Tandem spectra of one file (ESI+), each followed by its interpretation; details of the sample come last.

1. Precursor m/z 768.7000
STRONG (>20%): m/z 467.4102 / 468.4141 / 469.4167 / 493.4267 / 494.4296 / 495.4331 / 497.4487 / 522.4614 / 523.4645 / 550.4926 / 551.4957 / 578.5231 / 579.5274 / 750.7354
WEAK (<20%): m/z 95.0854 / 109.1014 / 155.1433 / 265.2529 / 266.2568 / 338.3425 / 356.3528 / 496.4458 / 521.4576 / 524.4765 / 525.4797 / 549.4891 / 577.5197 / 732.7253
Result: Tentative composition C47H92NO6+. What was isolated is the M+2 isotope of that ion. It comes off at 26.6 min.

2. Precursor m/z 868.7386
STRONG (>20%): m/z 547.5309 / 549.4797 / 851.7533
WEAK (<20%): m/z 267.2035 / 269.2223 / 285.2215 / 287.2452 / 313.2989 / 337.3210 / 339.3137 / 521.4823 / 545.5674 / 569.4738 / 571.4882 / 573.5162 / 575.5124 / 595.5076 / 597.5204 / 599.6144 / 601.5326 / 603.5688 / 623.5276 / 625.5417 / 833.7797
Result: Tentative composition C55H98NO6+. It comes off at 26.7 min.

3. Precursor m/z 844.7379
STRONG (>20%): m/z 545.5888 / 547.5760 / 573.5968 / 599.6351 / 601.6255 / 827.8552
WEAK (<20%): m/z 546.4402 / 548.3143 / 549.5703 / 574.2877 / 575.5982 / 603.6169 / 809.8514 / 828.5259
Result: Tentative composition C53H98NO6+. It comes off at 26.7 min.

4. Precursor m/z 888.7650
STRONG (>20%): m/z 577.5197 [C37H69O4+]
WEAK (<20%): m/z 93.0695 / 95.0854 [C7H11+] / 97.1011 / 107.0856 / 109.1010 [C8H13+] / 111.1170 / 119.0854 / 121.1012 / 123.1170 / 135.1170 [C10H15+] / 137.1330 / 149.1324 / 151.1480 / 217.1958 / 235.2050 / 239.2374 [C16H31O+] / 247.2413 / 259.2049 / 265.2528 [C18H33O+] / 313.2742 [C19H37O3+] / 339.2897 [C21H39O3+] / 378.3719 / 561.4914 / 575.5035 / 583.4706 / 607.4730 / 645.4820
Result: Tentative composition C55H102NO7+. It comes off at 26.9 min.

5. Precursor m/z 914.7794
STRONG (>20%): m/z 603.5352 [C39H71O4+]
WEAK (<20%): m/z 93.0700 / 95.0855 [C7H11+] / 97.1010 / 105.0699 / 107.0853 / 109.1012 [C8H13+] / 111.1169 / 119.0855 / 121.1012 [C9H13+] / 123.1168 / 135.1171 [C10H15+] / 149.1329 / 153.1277 / 217.1952 / 247.2426 / 263.2363 / 265.2529 [C18H33O+] / 339.2899 [C21H39O3+] / 381.2990 / 601.5195 / 615.4908 / 633.4858
Result: Tentative composition C57H104NO7+. It comes off at 26.9 min.

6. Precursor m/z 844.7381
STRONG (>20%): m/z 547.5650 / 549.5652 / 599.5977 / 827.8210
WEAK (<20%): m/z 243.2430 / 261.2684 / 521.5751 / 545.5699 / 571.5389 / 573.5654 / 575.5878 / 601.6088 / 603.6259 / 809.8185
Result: Tentative composition C53H98NO6+. It comes off at 26.9 min.

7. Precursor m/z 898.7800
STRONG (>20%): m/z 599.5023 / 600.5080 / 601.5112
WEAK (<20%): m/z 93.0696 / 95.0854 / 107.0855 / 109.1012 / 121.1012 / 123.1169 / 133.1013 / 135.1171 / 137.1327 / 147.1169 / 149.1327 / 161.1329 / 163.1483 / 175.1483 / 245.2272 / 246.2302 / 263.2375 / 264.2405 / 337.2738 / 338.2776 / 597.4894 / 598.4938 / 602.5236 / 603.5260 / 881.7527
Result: Tentative composition C57H102NO6+. What was isolated is the M+2 isotope of that ion. It comes off at 26.9 min.

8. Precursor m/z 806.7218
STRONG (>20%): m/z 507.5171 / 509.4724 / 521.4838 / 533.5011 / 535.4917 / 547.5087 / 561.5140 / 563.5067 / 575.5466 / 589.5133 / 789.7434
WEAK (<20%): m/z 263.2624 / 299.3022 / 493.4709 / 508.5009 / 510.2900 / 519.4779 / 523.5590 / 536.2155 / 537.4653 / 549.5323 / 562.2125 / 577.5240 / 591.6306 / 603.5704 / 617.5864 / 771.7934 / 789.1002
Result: Tentative composition C50H96NO6+. It comes off at 26.9 min.

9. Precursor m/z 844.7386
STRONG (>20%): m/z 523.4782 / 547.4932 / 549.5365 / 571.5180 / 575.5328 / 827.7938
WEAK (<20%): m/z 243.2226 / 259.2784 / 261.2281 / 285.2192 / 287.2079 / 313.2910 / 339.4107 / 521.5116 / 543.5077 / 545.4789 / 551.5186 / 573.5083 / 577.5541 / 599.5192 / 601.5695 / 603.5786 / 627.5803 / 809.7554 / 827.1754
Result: Tentative composition C53H98NO6+. It comes off at 27.0 min.

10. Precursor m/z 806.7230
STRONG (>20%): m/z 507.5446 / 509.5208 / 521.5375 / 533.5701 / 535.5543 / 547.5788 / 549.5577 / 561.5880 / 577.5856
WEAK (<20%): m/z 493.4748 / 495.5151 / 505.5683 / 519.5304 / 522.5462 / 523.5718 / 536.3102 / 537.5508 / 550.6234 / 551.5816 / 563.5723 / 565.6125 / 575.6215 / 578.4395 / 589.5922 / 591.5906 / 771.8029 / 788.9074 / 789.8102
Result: Composition C50H96NO6+; not identified further. A better scan would help confirm this. It comes off at 27.1 min.

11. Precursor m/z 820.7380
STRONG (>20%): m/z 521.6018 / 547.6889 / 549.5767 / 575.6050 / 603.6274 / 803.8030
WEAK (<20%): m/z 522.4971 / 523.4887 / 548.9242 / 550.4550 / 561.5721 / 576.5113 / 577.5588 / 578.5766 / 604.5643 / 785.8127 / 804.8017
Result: Tentative composition C51H98NO6+. It comes off at 27.1 min.

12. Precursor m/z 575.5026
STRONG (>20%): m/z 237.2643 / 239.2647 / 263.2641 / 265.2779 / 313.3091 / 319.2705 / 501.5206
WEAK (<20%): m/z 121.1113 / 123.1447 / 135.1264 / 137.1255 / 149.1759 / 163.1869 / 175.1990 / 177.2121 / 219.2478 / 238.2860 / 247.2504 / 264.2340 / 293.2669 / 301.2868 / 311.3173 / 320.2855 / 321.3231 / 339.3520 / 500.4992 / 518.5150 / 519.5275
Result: Tentative composition C37H67O4+. It comes off at 27.2 min.

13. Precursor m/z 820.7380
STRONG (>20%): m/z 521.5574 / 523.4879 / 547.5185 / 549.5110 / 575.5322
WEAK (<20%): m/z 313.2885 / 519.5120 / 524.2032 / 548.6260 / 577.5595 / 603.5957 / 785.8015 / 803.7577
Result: Tentative composition C51H98NO6+. It comes off at 27.3 min.

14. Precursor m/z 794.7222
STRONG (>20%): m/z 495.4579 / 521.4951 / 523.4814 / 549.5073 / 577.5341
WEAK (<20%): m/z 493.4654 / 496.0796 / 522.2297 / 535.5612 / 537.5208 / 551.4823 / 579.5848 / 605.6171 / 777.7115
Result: Tentative composition C49H96NO6+. It comes off at 27.3 min.

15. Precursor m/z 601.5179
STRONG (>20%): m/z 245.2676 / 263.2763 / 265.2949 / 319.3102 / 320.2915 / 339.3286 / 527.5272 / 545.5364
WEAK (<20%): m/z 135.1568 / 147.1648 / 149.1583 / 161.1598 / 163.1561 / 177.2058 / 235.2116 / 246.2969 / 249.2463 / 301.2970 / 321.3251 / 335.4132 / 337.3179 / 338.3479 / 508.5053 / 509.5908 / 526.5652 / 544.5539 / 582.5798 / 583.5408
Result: Tentative composition C39H69O4+. It comes off at 27.3 min.

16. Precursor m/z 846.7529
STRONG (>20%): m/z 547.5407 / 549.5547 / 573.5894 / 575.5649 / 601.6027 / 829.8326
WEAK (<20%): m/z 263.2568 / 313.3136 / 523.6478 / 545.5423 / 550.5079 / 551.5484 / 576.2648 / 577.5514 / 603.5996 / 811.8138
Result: Composition C53H100NO6+; not identified further. A better scan would help confirm this. It comes off at 27.3 min.

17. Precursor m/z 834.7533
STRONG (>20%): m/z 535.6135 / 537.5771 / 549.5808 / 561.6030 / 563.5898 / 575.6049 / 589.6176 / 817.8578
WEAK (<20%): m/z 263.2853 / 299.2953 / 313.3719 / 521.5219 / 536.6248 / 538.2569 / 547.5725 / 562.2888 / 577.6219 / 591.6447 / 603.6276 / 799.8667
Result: Composition C52H100NO6+; not identified further. A better scan would help confirm this. It comes off at 27.4 min.

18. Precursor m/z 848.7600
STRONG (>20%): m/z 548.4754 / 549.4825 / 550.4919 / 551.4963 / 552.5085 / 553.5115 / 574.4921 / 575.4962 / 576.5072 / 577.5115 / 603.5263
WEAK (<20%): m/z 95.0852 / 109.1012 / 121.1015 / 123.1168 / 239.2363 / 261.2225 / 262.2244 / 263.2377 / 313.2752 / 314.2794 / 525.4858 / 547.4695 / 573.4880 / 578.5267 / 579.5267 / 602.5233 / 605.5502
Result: Composition C53H100NO6+; not identified further. What was isolated is the M+2 isotope of that ion. It comes off at 27.4 min.

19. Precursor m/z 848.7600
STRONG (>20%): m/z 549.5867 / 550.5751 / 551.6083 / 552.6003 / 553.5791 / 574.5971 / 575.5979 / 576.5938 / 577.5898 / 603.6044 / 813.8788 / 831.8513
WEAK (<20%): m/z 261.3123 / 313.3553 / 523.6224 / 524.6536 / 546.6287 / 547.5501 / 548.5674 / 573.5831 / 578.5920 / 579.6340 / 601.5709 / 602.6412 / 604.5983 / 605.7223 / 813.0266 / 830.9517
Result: Composition C53H100NO6+; not identified further. What was isolated is the M+2 isotope of that ion. It comes off at 27.4 min.

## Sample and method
Sample origin: Homo sapiens
Instrument: LTQ Velos ETD
Preparation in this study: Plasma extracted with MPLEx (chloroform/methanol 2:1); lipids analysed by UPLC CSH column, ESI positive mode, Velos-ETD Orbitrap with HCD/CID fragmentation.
Material: blood plasma
Method: LC-MS/MS lipidomics, positive mode
Title: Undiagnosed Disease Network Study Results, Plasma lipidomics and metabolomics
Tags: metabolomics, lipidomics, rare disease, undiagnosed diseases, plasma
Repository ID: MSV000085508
